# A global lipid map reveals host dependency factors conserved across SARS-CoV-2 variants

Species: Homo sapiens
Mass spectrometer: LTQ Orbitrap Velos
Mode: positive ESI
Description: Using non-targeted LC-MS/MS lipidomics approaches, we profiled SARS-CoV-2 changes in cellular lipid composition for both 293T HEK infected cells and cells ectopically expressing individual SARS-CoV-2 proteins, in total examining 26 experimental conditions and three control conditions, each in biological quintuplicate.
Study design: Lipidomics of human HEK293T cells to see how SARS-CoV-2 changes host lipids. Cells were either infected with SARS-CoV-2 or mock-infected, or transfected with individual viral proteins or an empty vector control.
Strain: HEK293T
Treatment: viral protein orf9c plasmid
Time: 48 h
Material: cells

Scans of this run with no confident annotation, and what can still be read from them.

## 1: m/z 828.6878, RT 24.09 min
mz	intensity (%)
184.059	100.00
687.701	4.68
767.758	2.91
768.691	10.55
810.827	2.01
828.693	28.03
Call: Best ion formula, uncertain: C48H95NO7P+. A better scan would help confirm this.

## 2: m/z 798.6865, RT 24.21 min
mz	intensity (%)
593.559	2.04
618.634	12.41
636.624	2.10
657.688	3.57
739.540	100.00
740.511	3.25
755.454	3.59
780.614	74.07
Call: Best ion formula, uncertain: C47H92NO8+. A better scan would help confirm this. Much of the strong signal is not assigned to this ion.

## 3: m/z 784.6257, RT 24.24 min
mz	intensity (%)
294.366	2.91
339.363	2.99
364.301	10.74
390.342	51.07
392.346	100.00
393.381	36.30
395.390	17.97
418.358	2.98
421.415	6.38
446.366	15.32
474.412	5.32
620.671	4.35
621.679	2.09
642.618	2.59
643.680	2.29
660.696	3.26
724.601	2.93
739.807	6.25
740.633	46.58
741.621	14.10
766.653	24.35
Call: A weak lead: PE 40:1, C45H88NO8P, [M+H-H2O]+. Confidence 0.51.
Peak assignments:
- 741.621 = C44H86O6P+ loss of HNCO
- 446.366 = C28H48NO3+
- 395.390 = C26H51O2+
- 364.301 = C19H43NO3P+

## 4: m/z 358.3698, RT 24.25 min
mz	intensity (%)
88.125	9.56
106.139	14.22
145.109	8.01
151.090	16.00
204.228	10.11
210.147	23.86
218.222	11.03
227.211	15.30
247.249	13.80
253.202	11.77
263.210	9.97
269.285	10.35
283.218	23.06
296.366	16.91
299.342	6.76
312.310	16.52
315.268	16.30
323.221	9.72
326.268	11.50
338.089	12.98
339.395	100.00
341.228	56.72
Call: Best ion formula, uncertain: C22H48NO2+.

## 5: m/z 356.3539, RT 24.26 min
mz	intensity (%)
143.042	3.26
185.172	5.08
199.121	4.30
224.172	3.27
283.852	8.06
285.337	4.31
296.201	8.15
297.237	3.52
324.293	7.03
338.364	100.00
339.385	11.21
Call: Best ion formula, uncertain: C22H46NO2+. Much of the strong signal is not assigned to this ion.

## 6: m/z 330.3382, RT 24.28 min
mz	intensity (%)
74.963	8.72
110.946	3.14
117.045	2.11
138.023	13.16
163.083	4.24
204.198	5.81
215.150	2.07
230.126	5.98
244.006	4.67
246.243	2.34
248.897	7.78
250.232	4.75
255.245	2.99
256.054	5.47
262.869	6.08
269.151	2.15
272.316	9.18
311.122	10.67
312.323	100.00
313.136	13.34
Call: Best ion formula, uncertain: C20H44NO2+. Much of the strong signal is not assigned to this ion.

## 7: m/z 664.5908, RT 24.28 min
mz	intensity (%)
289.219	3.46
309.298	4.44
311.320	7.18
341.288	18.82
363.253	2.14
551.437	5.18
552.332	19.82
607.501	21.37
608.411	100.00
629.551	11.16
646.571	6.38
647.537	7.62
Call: Best ion formula, uncertain: C41H78NO5+. Much of the strong signal is not assigned to this ion.

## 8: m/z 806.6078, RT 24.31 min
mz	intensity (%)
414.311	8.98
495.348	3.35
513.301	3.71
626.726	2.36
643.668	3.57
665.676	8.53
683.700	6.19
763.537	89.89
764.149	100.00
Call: Best ion formula, uncertain: C45H86NNaO7P+. Another ion of the same compound would help confirm this. Much of the strong signal is not assigned to this ion.

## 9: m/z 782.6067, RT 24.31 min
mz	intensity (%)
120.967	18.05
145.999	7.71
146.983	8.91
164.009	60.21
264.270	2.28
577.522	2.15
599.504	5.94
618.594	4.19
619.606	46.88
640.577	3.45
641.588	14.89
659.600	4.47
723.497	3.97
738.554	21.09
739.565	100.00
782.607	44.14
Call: A weak lead: PE O-38:1, C43H86NO7P, [M+Na]+. Confidence 0.89.
Peak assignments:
- 782.607 = C43H86NNaO7P+ precursor
- 739.565 = C41H81NaO7P+ loss of C2H5N
- 659.600 = C41H80NaO4+
- 641.588 = C41H78NaO3+
- 619.606 = C41H79O3+
- 164.009 = C2H8NNaO4P+
- 146.983 = C2H5NaO4P+
- 145.999 = C2H6NNaO3P+

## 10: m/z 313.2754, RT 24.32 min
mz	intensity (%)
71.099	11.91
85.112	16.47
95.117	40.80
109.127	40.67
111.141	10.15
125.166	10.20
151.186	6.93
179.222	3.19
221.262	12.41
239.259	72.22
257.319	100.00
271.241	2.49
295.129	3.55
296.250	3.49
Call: The ion is C19H37O3+. A better scan would help confirm this. Much of the strong signal is not assigned to this ion.

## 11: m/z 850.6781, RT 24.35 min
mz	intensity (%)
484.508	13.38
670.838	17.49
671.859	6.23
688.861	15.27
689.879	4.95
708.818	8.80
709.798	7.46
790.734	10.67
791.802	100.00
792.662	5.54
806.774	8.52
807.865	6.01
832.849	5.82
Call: Best ion formula, uncertain: C48H93NNaO9+. Another ion of the same compound would help confirm this.

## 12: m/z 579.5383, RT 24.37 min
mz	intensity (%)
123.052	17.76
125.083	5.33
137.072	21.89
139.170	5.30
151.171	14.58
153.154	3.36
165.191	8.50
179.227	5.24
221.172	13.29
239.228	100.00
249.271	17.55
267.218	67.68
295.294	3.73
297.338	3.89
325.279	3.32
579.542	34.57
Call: The ion is C37H71O4+. A better scan would help confirm this. Much of the strong signal is not assigned to this ion.

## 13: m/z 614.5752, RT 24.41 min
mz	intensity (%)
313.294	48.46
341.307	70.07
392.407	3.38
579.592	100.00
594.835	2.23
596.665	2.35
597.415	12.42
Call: Best ion formula, uncertain: C37H76NO5+. A better scan would help confirm this. Much of the strong signal is not assigned to this ion.

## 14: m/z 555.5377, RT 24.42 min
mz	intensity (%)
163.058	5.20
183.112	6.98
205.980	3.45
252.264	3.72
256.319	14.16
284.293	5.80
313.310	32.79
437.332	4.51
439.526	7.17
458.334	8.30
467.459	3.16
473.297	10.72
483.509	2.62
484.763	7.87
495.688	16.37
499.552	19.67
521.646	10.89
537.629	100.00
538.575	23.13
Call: Best ion formula, uncertain: C35H71O4+. Another ion of the same compound would help confirm this. Much of the strong signal is not assigned to this ion.

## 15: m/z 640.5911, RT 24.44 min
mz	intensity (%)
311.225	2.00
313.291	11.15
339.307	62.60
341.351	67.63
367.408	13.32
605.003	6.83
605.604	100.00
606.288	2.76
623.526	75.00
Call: The ion is C39H78NO5+. A better scan would help confirm this. Much of the strong signal is not assigned to this ion.

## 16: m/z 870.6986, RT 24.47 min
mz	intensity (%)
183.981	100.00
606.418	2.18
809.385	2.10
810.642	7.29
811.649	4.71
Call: A weak lead: PC 42:2, C50H97NO8P, [M]+. Confidence 0.63.
Peak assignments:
- 810.642 = C47H89NO7P+ loss of C3H8O

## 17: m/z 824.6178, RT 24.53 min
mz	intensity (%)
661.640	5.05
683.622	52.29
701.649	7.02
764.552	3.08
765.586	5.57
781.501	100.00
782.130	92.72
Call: The ion is C45H88NNaO8P+. A better scan would help confirm this. Much of the strong signal is not assigned to this ion.

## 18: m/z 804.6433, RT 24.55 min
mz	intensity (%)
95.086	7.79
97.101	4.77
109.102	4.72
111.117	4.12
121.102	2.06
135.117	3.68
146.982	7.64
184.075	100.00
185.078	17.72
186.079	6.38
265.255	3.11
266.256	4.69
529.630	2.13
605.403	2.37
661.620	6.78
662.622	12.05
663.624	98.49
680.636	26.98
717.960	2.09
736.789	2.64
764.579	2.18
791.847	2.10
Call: Mass differences fit C2H8NO4P to 663.624. Fragments with one fitting formula: 95.086 C7H11+.

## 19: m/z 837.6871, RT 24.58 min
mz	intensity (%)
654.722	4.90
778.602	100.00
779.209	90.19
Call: The ion is C47H95N2NaO6P+. A better scan would help confirm this.

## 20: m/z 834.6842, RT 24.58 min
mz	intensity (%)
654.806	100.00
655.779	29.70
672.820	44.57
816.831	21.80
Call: The ion is C48H93NNaO8+. Another ion of the same compound would help confirm this.

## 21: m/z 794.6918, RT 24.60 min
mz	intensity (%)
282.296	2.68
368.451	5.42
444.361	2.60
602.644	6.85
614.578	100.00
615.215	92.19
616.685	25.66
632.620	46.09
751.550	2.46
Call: The ion is C48H92NO7+. A better scan would help confirm this.

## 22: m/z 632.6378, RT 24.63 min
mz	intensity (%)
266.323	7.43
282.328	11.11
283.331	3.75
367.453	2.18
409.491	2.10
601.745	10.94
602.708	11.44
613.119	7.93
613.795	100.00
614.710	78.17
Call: The ion is C42H82NO2+. A better scan would help confirm this. Much of the strong signal is not assigned to this ion.
